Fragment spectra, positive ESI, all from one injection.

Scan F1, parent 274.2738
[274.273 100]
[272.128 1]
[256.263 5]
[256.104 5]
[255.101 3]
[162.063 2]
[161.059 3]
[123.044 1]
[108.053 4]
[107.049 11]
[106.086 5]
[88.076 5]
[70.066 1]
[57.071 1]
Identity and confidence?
The ion is C16H36NO2+. Eluted at 1.2 min.

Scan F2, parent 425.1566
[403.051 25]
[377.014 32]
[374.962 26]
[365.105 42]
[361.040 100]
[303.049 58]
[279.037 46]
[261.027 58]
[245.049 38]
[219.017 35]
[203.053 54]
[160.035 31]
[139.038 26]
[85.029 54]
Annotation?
Small ions: 85.029 C4H5O2+. No formula scored well. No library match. Eluted at 1.0 min.

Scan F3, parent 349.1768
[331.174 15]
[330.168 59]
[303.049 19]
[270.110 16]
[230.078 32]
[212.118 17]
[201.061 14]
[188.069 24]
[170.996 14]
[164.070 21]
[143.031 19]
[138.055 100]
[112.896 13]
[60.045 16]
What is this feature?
No formula scored well. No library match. Eluted at 1.4 min.

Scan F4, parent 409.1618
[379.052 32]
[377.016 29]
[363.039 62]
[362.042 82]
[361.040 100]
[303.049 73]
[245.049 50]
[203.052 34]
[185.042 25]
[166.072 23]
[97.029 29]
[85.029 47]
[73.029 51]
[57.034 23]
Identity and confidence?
Small ions: 166.072 C6H8N5O+, 97.029 C5H5O2+, 85.029 C4H5O2+, 57.034 C3H5O+. No formula scored well. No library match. Eluted at 1.0 min.

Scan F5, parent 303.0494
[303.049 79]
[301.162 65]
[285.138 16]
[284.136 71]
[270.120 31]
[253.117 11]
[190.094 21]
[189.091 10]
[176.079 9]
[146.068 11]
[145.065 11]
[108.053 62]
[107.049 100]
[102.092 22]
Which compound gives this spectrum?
Small ions: 145.065 C10H9O+, 107.049 C7H7O+, 102.092 C5H12NO+. No formula scored well. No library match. Eluted at 1.0 min.

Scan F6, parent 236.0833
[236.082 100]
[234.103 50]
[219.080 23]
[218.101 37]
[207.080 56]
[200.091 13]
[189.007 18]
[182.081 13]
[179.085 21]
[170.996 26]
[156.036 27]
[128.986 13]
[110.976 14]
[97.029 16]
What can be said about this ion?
No formula scored well. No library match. Eluted at 1.1 min.

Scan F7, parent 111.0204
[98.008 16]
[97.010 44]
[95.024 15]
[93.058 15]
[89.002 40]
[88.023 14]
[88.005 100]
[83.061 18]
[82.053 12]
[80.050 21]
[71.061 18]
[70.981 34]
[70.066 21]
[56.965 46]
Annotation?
Small ions: 95.024 C4H3N2O+. No formula scored well. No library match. Eluted at 1.3 min.

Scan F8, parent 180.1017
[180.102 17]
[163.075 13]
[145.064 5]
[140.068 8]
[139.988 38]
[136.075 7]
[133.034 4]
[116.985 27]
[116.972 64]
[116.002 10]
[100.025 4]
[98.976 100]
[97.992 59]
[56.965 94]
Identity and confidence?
Ion formula probably C10H14NO2+. Much of the strong signal is not assigned to this ion. Eluted at 1.1 min.

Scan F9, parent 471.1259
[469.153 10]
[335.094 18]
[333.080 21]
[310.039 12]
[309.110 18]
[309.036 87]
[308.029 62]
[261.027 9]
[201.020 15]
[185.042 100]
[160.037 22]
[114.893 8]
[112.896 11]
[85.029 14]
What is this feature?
Ion C22H24NaO10+, likely [M+Na]+ of C22H24O10; structure open. (p = 0.75). Eluted at 1.1 min.
Peaks:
- 85.029 = C4H5O2+
- 185.042 = C6H10NaO5+
- 308.029 = C15H9NaO6+•
- 309.110 = C17H18NaO4+ loss of C5H6O6
- 333.080 = C11H18NaO10+ loss of C11H6

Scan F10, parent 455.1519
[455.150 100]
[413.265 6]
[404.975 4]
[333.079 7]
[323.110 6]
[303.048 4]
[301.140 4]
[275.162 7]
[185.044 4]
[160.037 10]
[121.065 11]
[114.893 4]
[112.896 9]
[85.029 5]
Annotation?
Ion formula probably C19H28NaO11+. (p = 0.86). Eluted at 1.0 min.
Peaks:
- 85.029 = C4H5O2+
- 121.065 = C8H9O+
- 185.044 = C8H9O5+
- 275.162 = C15H24NaO3+ loss of C4H4O8
- 323.110 = C14H20NaO7+ loss of C5H8O4
- 333.079 = C11H18NaO10+ loss of C8H10O
- 455.150 = precursor

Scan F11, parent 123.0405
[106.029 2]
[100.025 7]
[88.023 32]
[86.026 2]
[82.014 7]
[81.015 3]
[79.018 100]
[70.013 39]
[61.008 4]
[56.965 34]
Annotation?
Probably not a sample metabolite as such: magnesium adduct ion, MgC4H7N2O+. (p = 0.75). Eluted at 1.2 min.

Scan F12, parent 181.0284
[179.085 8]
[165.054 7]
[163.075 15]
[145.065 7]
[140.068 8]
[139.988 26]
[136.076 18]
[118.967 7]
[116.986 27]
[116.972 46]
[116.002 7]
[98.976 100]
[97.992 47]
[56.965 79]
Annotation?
Probably not a sample metabolite as such: calcium adduct ion, CaC6H9N2O2+. (p = 0.62). Eluted at 1.2 min.

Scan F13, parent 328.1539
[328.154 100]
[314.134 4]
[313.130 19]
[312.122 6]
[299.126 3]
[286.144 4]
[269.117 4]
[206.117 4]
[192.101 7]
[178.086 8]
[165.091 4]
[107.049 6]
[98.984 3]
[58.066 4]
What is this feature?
Ion C19H22NO4+, likely [M+H]+ of C19H21NO4; structure open. (p = 0.78). Eluted at 1.0 min.
Peaks:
- 58.066 = C3H8N+
- 107.049 = C7H7O+
- 165.091 = C10H13O2+ loss of C9H9NO2
- 178.086 = C10H12NO2+ loss of C9H10O2
- 192.101 = C11H14NO2+ loss of C8H8O2
- 206.117 = C12H16NO2+ loss of C7H6O2
- 269.117 = C17H17O3+ loss of C2H5NO
- 286.144 = C17H20NO3+ loss of C2H2O
- 312.122 = C18H18NO4+ loss of CH4
- 328.154 = precursor
Possible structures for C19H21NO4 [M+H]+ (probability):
- Spinosine, COc1cc2c(cc1OC)C1Cc3cc(O)c(O)cc3CN1CC2 0.10
- none of these 0.90

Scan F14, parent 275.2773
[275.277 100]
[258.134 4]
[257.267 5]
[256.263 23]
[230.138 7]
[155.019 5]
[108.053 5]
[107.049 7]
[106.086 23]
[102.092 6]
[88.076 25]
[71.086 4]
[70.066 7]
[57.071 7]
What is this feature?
Small ions: 71.086 C5H11+. No formula scored well. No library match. Eluted at 1.0 min.

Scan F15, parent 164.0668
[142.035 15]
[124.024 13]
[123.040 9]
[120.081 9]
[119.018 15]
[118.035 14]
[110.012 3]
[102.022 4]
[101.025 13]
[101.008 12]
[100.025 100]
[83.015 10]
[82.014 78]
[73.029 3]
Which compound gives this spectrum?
Probably not a sample metabolite as such: magnesium adduct ion, MgC6H10N3O+. A better scan would help confirm this. (p = 0.85). Eluted at 1.1 min.

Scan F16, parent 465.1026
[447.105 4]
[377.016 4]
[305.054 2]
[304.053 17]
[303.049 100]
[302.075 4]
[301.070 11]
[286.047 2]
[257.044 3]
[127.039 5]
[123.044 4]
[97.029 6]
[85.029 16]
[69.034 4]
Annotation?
The ion is C21H21O12+. Eluted at 1.1 min.

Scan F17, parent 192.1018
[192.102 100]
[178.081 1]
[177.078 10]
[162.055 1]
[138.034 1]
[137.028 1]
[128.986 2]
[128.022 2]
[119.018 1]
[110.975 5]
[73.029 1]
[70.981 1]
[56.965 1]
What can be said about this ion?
Ion formula probably C11H14NO2+. (p = 0.80). Eluted at 1.2 min.
Peaks:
- 73.029 = C3H5O2+ loss of C8H9N
- 162.055 = C9H8NO2+ loss of C2H6
- 177.078 = C10H11NO2+•
- 192.102 = precursor

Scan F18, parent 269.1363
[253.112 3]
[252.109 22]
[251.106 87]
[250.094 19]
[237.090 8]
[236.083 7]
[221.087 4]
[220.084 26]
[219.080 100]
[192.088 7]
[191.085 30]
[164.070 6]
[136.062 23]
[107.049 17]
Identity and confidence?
The ion is C17H18NO2+. The selected precursor is its M+1 isotope peak. (p = 0.97). Eluted at 1.2 min.

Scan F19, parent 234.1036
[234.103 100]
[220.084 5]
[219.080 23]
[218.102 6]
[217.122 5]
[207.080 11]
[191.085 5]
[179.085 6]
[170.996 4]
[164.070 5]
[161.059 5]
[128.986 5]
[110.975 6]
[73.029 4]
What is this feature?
No formula scored well. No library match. Eluted at 1.3 min.

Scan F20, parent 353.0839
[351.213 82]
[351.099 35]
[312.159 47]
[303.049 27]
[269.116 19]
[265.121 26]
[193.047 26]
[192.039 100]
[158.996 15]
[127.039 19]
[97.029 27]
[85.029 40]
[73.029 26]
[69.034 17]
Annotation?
Ion formula probably C14H18NaO9+. Eluted at 1.1 min.

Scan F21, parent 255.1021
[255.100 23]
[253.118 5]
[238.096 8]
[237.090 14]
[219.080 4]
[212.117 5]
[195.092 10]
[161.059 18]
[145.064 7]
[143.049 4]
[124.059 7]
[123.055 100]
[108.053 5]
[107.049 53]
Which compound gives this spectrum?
Ion formula probably C16H15O3+. Another ion of the same compound would help confirm this. Eluted at 1.4 min.

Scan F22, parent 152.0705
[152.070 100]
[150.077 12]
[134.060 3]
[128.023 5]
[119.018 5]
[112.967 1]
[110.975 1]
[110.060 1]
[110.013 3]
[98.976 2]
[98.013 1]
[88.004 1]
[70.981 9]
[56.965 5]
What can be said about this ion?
Ion C8H10NO2+, likely [M+H]+ of C8H9NO2; structure open. Eluted at 1.2 min.

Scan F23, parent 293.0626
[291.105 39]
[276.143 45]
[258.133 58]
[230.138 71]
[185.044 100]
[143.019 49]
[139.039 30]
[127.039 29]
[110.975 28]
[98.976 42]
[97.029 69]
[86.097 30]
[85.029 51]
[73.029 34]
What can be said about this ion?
Small ions: 139.039 C7H7O3+, 127.039 C6H7O3+, 97.029 C5H5O2+, 86.097 C5H12N+, 85.029 C4H5O2+, 73.029 C3H5O2+. Often a marker: 86.097 (leucine or isoleucine immonium); isomers are possible. No formula scored well. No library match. Eluted at 1.1 min.

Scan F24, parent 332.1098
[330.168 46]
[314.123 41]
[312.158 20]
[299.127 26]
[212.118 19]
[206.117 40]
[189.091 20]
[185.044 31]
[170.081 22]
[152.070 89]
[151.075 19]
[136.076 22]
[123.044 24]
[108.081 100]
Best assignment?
Small ions: 152.070 C8H10NO2+, 136.076 C8H10NO+, 123.044 C7H7O2+, 108.081 C7H10N+. Often a marker: 136.076 (tyrosine immonium); isomers are possible. No formula scored well. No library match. Eluted at 1.3 min.

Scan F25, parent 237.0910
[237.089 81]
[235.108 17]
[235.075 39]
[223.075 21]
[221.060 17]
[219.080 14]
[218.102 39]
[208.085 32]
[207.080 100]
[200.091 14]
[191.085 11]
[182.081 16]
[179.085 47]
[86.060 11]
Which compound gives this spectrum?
Neutral losses: H2O to 219.080, CH2O to 207.080, CH2O2 to 191.085. Small ions: 86.060 C4H8NO+. No formula scored well. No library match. Eluted at 1.3 min.

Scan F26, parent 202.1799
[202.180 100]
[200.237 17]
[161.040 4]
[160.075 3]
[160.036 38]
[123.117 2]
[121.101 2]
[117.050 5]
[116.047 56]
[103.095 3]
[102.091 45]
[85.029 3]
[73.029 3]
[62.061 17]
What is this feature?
Ion formula probably C11H24NO2+. Eluted at 1.3 min.

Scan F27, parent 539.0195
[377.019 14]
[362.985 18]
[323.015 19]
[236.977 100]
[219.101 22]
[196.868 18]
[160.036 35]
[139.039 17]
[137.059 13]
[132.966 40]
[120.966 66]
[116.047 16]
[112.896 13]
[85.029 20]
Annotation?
The ion is C21H17KNaO13+. Another ion of the same compound would help confirm this. Much of the strong signal is not assigned to this ion. Eluted at 1.1 min.

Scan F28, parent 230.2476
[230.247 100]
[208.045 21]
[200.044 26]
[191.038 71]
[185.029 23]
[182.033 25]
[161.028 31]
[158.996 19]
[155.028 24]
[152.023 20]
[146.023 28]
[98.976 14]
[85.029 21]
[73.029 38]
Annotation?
Ion formula probably C14H32NO+. Much of the strong signal is not assigned to this ion. Eluted at 1.1 min.

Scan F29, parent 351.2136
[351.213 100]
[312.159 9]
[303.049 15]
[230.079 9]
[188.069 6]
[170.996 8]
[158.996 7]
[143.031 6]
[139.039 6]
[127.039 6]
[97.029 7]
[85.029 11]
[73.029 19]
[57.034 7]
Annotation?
Small ions: 139.039 C7H7O3+, 127.039 C6H7O3+, 97.029 C5H5O2+, 85.029 C4H5O2+, 73.029 C3H5O2+. No formula scored well. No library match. Eluted at 1.0 min.

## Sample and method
Organism: Nelumbo nucifera
Instrument: Q Exactive
Study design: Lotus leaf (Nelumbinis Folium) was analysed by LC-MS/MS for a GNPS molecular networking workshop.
Method: Q Exactive
Material: leaf
Dataset: Workshop molecular network
Accession: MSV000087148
